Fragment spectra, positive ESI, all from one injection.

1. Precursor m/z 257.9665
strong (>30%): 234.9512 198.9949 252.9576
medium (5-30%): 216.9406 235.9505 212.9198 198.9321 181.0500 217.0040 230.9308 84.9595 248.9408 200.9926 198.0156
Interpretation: Likely inorganic or metal-containing ion. RT = 2 s

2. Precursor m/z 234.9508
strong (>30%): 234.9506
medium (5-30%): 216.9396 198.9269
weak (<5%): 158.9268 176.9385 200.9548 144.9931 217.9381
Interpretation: Likely inorganic or metal-containing ion. RT = 6 s

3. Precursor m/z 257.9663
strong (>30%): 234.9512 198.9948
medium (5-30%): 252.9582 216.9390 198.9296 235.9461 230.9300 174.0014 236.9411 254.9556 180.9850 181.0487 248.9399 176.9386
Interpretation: Likely inorganic or metal-containing ion. RT = 6 s

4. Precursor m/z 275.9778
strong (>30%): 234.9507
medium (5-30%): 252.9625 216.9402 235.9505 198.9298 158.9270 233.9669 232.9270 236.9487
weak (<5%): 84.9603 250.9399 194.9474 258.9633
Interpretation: Likely inorganic or metal-containing ion. RT = 7 s

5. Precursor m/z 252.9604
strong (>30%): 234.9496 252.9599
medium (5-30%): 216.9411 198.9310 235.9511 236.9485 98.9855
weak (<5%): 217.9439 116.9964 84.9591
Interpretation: Likely inorganic or metal-containing ion. RT = 9 s

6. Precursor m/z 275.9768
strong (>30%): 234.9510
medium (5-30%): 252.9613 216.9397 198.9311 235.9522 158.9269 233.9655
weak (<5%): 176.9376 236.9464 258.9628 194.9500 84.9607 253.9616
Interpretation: Likely inorganic or metal-containing ion. RT = 10 s

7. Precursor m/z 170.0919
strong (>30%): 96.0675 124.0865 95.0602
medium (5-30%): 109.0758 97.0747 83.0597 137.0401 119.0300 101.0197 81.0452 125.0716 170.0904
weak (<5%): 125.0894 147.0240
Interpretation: Likely 3-methylhistidine, Cn1cncc1CC(N)C(=O)O (C7H11N3O2, [M+H]+). RT = 14 s.
Chance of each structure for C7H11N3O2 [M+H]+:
3-methylhistidine, Cn1cncc1CC(N)C(=O)O 0.73
1-Methyl-L-histidine, Cn1cnc(CC(N)C(=O)O)c1 0.05
not listed 0.22
Fragment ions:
170.0904 = precursor
124.0865 = C6H10N3+
109.0758 = C6H9N2+
97.0747 = C5H9N2+ from *Cc1cncn1C
95.0602 = C5H7N2+ from *Cc1cncn1C
83.0597 = C4H7N2+ from *c1cncn1C
81.0452 = C4H5N2+ from *c1cncn1C

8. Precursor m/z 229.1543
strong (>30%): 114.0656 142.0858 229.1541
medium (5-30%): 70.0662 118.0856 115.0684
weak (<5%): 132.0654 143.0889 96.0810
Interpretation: Tentative composition C11H21N2O3+. This scan alone may not settle the call. RT = 16 s

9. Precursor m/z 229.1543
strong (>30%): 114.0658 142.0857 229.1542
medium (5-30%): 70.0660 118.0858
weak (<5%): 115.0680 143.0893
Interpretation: Tentative composition C11H21N2O3+. This scan alone may not settle the call. RT = 18 s

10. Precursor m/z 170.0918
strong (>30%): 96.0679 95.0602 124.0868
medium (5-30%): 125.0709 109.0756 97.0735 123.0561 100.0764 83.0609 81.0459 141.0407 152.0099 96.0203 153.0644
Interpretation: Likely 3-methylhistidine, Cn1cncc1CC(N)C(=O)O (C7H11N3O2, [M+H]+). RT = 19 s.
Chance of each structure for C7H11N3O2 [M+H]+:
3-methylhistidine, Cn1cncc1CC(N)C(=O)O 0.73
1-Methyl-L-histidine, Cn1cnc(CC(N)C(=O)O)c1 0.05
not listed 0.22
Fragment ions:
153.0644 = C7H9N2O2+
125.0709 = C6H9N2O+
124.0868 = C6H10N3+
109.0756 = C6H9N2+
95.0602 = C5H7N2+ from *Cc1cncn1C
83.0609 = C4H7N2+ from *c1cncn1C

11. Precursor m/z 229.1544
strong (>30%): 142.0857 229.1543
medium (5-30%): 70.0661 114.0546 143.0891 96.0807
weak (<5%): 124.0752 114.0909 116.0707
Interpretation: Tentatively Tmap, CC(C(=O)N1CCCC1C(=O)[O-])[N+](C)(C)C (C11H21N2O3, [M]+). RT = 22 s.
Chance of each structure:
Tmap, CC(C(=O)N1CCCC1C(=O)[O-])[N+](C)(C)C as [M]+ 0.68
C[N+](C)(C)CCC(=O)N1CCCC1C(=O)O as [M]+ (in silico) 0.03
not listed 0.29
Fragment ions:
229.1543 = precursor
142.0857 = C7H12NO2+
124.0752 = C7H10NO+
114.0909 = C6H12NO+
114.0546 = C5H8NO2+
96.0807 = C6H10N+

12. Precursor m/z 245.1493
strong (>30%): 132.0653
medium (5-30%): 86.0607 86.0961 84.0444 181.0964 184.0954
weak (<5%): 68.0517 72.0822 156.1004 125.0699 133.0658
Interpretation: [M+H]+ of C11H20N2O4; a weak lead is CC(C)CC(N)C(=O)N1CC(O)CC1C(=O)O or something close to it. Likely class: Carboxylic acids and derivatives. RT = 29 s.
Chance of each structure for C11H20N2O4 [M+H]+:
CC(C)CC(N)C(=O)N1CC(O)CC1C(=O)O 0.66
isoleucyl-hydroxyproline, CCC(C)C(N)C(=O)N1CC(O)CC1C(=O)O 0.13
not listed 0.21
Fragment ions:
184.0954 = C9H14NO3+
181.0964 = C9H13N2O2+
132.0653 = C5H10NO3+
86.0961 = C5H12N+
86.0607 = C4H8NO+
84.0444 = C4H6NO+

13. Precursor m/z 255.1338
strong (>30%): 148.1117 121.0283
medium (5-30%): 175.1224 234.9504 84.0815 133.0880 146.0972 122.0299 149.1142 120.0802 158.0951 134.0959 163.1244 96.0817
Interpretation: Likely formula C12H18N2O4 ([M+H]+, ion C12H19N2O4+). RT = 44 s.
Chance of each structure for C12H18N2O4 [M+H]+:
pyrraline, NC(CCCCn1c(C=O)ccc1CO)C(=O)O 0.30
not listed 0.70
Fragment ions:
175.1224 = C11H15N2+
158.0951 = C11H12N+
148.1117 = C10H14N+
134.0959 = C9H12N+
133.0880 = C9H11N+•
121.0283 = C7H5O2+
120.0802 = C8H10N+
84.0815 = C5H10N+

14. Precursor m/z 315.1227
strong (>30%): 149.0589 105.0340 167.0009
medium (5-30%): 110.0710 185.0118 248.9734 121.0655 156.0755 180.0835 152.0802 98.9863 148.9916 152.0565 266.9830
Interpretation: Tentative composition C18H19O5+. This scan alone may not settle the call. Much of the strong signal is not assigned to this ion. RT = 49 s

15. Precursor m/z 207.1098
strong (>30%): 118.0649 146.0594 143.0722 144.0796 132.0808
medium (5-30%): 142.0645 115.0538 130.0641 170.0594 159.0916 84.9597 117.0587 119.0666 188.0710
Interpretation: Tentative composition C9H16N2NaO2+. This ion alone may not settle the call. Much of the strong signal is not assigned to this ion. RT = 52 s

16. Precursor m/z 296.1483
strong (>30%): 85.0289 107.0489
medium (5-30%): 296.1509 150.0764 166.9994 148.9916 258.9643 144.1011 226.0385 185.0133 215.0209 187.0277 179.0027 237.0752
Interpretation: Likely formula C15H21NO5 ([M+H]+, ion C15H22NO5+). RT = 52 s.
Chance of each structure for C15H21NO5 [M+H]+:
4-hydroxyphenylacetoylcarnitine, C[N+](C)(C)CC(CC(=O)[O-])OC(=O)Cc1ccc(O)cc1 0.48
C[N+](C)(C)CC(CC(=O)[O-])OC(=O)Cc1cccc(O)c1 (in silico) 0.04
not listed 0.48
Fragment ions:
296.1509 = precursor
237.0752 = C12H13O5+
150.0764 = C5H12NO4+
144.1011 = C7H14NO2+
107.0489 = C7H7O+
85.0289 = C4H5O2+

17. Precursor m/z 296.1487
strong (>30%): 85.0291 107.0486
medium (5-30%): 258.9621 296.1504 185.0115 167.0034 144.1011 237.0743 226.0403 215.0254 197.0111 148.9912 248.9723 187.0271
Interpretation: Likely formula C15H21NO5 ([M+H]+, ion C15H22NO5+). RT = 54 s.
Chance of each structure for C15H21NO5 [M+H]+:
4-hydroxyphenylacetoylcarnitine, C[N+](C)(C)CC(CC(=O)[O-])OC(=O)Cc1ccc(O)cc1 0.48
C[N+](C)(C)CC(CC(=O)[O-])OC(=O)Cc1cccc(O)c1 (in silico) 0.04
not listed 0.48
Fragment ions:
296.1504 = precursor
237.0743 = C12H13O5+
144.1011 = C7H14NO2+
107.0486 = C7H7O+
85.0291 = C4H5O2+

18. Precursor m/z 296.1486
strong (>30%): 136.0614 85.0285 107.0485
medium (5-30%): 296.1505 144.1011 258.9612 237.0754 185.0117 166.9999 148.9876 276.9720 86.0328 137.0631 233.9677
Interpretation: Likely formula C15H21NO5 ([M+H]+, ion C15H22NO5+). This scan alone may not settle the call. RT = 58 s.
Fragment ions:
296.1505 = precursor
237.0754 = C12H13O5+
144.1011 = C7H14NO2+
107.0485 = C7H7O+
85.0285 = C4H5O2+

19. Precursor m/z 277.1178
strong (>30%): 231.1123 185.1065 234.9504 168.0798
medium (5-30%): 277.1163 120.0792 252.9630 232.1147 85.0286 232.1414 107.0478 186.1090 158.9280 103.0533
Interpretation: Tentative composition C14H17N2O4+. This scan alone may not settle the call. RT = 58 s.
Fragment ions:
277.1163 = precursor
231.1123 = C13H15N2O2+
185.1065 = C12H13N2+
168.0798 = C12H10N+
103.0533 = C8H7+
85.0286 = C4H5O2+

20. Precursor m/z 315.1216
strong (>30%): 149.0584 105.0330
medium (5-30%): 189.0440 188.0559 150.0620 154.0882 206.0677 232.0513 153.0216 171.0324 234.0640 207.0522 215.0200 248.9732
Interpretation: Tentatively Diethylene glycol dibenzoate, O=C(OCCOCCOC(=O)c1ccccc1)c1ccccc1 (C18H18O5, [M+H]+). RT = 59 s.
Chance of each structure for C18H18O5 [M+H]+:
Diethylene glycol dibenzoate, O=C(OCCOCCOC(=O)c1ccccc1)c1ccccc1 0.67
not listed 0.33
Fragment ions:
149.0584 = C9H9O2+
105.0330 = C7H5O+

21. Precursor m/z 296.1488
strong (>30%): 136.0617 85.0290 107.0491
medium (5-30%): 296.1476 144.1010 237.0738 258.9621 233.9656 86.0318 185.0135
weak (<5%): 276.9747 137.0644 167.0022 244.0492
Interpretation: Likely formula C15H21NO5 ([M+H]+, ion C15H22NO5+). This scan alone may not settle the call. RT = 60 s.
Chance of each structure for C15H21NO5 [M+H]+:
4-hydroxyphenylacetoylcarnitine, C[N+](C)(C)CC(CC(=O)[O-])OC(=O)Cc1ccc(O)cc1 0.43
C[N+](C)(C)CC(CC(=O)[O-])OC(=O)Cc1cccc(O)c1 (in silico) 0.04
not listed 0.53
Fragment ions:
296.1476 = precursor
237.0738 = C12H13O5+
144.1010 = C7H14NO2+
107.0491 = C7H7O+
85.0290 = C4H5O2+

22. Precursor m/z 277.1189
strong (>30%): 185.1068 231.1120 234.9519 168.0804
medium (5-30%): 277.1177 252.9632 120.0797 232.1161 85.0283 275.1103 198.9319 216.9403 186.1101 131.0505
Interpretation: Tentative composition C14H17N2O4+. This scan alone may not settle the call. RT = 60 s.
Fragment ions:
231.1120 = C13H15N2O2+
185.1068 = C12H13N2+
168.0804 = C12H10N+
120.0797 = C8H10N+
85.0283 = C4H5O2+

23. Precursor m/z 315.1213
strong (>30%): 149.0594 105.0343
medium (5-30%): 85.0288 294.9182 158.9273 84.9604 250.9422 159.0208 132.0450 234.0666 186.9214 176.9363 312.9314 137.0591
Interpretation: Tentatively Diethylene glycol dibenzoate, O=C(OCCOCCOC(=O)c1ccccc1)c1ccccc1 (C18H18O5, [M+H]+). RT = 70 s.
Chance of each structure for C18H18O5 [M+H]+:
Diethylene glycol dibenzoate, O=C(OCCOCCOC(=O)c1ccccc1)c1ccccc1 0.70
not listed 0.30
Fragment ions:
149.0594 = C9H9O2+
137.0591 = C8H9O2+
85.0288 = C4H5O2+

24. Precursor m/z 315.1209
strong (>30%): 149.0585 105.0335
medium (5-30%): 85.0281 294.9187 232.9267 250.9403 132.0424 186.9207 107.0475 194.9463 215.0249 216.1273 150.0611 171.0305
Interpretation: Tentatively Diethylene glycol dibenzoate, O=C(OCCOCCOC(=O)c1ccccc1)c1ccccc1 (C18H18O5, [M+H]+). RT = 72 s.
Chance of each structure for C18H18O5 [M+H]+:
Diethylene glycol dibenzoate, O=C(OCCOCCOC(=O)c1ccccc1)c1ccccc1 0.60
not listed 0.40
Fragment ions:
149.0585 = C9H9O2+
105.0335 = C7H5O+
85.0281 = C4H5O2+

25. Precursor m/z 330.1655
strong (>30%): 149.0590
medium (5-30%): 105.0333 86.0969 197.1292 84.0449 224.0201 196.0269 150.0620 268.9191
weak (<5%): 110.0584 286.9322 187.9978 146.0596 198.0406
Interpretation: Low-mass fragments fit 86.0969 C5H12N+, 84.0449 C4H6NO+. Formula: undetermined. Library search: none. RT = 74 s

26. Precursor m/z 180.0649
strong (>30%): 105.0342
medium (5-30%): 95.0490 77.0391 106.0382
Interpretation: Ion formula C9H10NO3+; adduct and structure open. This scan alone may not settle the call. RT = 81 s

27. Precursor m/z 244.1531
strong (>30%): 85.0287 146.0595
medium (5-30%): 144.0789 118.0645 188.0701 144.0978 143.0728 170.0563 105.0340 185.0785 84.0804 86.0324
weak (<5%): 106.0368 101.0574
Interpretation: Ion formula C12H22NO4+; adduct and structure open. This scan alone may not settle the call. RT = 84 s.
Fragment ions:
146.0595 = C9H8NO+
118.0645 = C8H8N+
105.0340 = C7H5O+
85.0287 = C4H5O2+
84.0804 = C5H10N+

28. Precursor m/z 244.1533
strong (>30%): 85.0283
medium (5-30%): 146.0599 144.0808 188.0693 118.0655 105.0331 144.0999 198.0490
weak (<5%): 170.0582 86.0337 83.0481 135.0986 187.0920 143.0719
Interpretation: Ion formula C12H22NO4+; adduct and structure open. This scan alone may not settle the call. RT = 88 s.
Fragment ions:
146.0599 = C9H8NO+
144.0808 = C10H10N+
118.0655 = C8H8N+
105.0331 = C7H5O+
85.0283 = C4H5O2+
83.0481 = C5H7O+

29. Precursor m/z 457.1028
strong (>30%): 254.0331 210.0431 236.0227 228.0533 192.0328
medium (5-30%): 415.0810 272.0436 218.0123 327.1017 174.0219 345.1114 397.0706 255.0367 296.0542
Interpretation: Tentative formulas, best first: C20H22N2NaO7S+ (97% of fragment height). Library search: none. RT = 89 s

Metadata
Organism or sample type: Homo sapiens
MS platform: impact
Method: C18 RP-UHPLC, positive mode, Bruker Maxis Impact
Material: Urine
Clinical group: type 1 diabetes
Title: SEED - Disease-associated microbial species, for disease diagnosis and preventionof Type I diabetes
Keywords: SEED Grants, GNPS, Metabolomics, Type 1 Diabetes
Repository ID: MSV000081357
